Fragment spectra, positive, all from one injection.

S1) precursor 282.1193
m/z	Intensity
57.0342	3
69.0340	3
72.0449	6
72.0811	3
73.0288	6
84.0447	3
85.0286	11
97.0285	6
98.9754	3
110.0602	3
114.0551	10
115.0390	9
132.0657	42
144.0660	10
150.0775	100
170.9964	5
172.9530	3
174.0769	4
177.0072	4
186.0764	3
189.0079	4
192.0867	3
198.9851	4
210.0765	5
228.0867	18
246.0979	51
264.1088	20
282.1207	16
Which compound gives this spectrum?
Tentative composition C10H20NO8+. Observed at 20 s.
Assigned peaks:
  282.1207 = precursor
  264.1088 = C10H18NO7+ (H2O lost)
  246.0979 = C10H16NO6+ (2 H2O lost)
  228.0867 = C10H14NO5+ (3 H2O lost)
  210.0765 = C10H12NO4+ (H8O4 lost)
  174.0769 = C7H12NO4+
  144.0660 = C6H10NO3+
  132.0657 = C5H10NO3+
  115.0390 = C5H7O3+
  114.0551 = C5H8NO2+
  97.0285 = C5H5O2+
  85.0286 = C4H5O2+
  73.0288 = C3H5O2+
  72.0449 = C3H6NO+

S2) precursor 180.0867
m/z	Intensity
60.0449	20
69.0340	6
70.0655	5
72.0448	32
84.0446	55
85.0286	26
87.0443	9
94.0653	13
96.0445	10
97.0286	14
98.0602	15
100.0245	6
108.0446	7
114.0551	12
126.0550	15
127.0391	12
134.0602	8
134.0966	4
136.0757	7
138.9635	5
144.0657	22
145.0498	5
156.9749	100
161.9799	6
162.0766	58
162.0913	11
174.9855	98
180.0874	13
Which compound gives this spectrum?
Ion C6H14NO5+, likely [M+H]+ of C6H13NO5; structure open. Observed at 22 s.
Chance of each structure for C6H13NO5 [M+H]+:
  Glucosamine, NC1C(O)OC(CO)C(O)C1O (0.26)
  2-amino-3,4,5,6-tetrahydroxyhexanal, NC(C=O)C(O)C(O)C(O)CO (0.07)
  Nojirimycin, OCC1NC(O)C(O)C(O)C1O (0.07)
  3-amino-3-deoxy-glucopyranose, NC1C(O)C(O)OC(CO)C1O (0.06)
  Kanosamine, NC(C(O)C=O)C(O)C(O)CO (0.04)
  something else (0.50)
Assigned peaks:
  180.0874 = precursor
  162.0766 = C6H12NO4+ (H2O lost)
  145.0498 = C6H9O4+ (H2O + NH3 lost)
  144.0657 = C6H10NO3+ (2 H2O lost)
  127.0391 = C6H7O3+ (2 H2O + NH3 lost)
  126.0550 = C6H8NO2+ (3 H2O lost)
  114.0551 = C5H8NO2+ (CH6O3 lost)
  108.0446 = C6H6NO+ (H8O4 lost)
  98.0602 = C5H8NO+ (CH6O4 lost)
  97.0286 = C5H5O2+ (CH9NO3 lost)
  96.0445 = C5H6NO+ (CH8O4 lost)
  87.0443 = C4H7O2+ (C2H7NO3 lost)
  85.0286 = C4H5O2+ (C2H9NO3 lost)
  84.0446 = C4H6NO+ (C2H8O4 lost)
  72.0448 = C3H6NO+
  70.0655 = C4H8N+
  69.0340 = C4H5O+
  60.0449 = C2H6NO+

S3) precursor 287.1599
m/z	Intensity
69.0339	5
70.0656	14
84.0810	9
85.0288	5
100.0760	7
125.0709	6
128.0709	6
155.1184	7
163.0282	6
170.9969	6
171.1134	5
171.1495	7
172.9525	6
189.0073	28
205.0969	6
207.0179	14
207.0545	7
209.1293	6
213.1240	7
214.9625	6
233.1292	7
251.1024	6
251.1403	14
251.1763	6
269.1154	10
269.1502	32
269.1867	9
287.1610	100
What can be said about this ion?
Tentative composition C13H23N2O5+. Observed at 26 s.
Assigned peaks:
  287.1610 = precursor
  269.1502 = C13H21N2O4+ (H2O lost)
  233.1292 = C13H17N2O2+ (3 H2O lost)
  213.1240 = C10H17N2O3+ (C3H6O2 lost)
  209.1293 = C11H17N2O2+ (C2H6O3 lost)
  205.0969 = C11H13N2O2+ (C2H10O3 lost)
  171.1495 = C9H19N2O+
  171.1134 = C8H15N2O2+
  155.1184 = C8H15N2O+
  128.0709 = C6H10NO2+
  125.0709 = C6H9N2O+
  100.0760 = C5H10NO+
  85.0288 = C4H5O2+
  84.0810 = C5H10N+
  70.0656 = C4H8N+
  69.0339 = C4H5O+

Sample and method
Sample origin: Homo sapiens
MS platform: Q Exactive
Study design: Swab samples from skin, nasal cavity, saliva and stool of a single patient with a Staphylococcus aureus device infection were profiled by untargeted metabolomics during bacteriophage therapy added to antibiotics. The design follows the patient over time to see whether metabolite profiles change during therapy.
Time: day 2
Material: skin swab
Treatment: bacteriophage therapy with antibiotics
Method: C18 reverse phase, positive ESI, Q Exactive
Extract: ethanol-water (1:1)
Clinical group: Staphylococcus aureus device infection
Study: Bacteriophage
